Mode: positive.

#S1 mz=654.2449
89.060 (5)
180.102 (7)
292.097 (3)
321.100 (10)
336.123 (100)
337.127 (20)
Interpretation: Low-mass fragments fit 89.060 C4H9O2+. Ranked ion formulas (unconfirmed): C36H36N3O9+ 0.16. tR 3.4 min.

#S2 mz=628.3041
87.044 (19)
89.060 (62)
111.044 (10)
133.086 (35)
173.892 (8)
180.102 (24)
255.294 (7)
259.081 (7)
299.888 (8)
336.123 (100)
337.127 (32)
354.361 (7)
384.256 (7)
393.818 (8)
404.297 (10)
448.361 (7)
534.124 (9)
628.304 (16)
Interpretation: Low-mass fragments fit 133.086 C6H13O3+, 111.044 C6H7O2+, 89.060 C4H9O2+, 87.044 C4H7O2+. Possible markers: 133.086 (polyethylene glycol unit), 89.060 (polyethylene glycol unit). tR 3.5 min.

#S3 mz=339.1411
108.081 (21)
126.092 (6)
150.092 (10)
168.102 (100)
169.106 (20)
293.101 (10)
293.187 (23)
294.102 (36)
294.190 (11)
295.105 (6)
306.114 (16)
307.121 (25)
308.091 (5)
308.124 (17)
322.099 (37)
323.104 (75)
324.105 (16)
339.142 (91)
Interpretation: Low-mass fragments fit 126.092 C7H12NO+, 108.081 C7H10N+. tR 3.5 min.

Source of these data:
Species: Homo sapiens
Acquired on: Q Exactive
Study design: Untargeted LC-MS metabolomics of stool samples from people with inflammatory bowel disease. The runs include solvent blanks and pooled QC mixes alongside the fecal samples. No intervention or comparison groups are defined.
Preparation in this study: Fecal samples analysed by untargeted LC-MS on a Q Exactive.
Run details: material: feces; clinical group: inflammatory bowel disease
Title: IBD Stool Samples Metabolomics
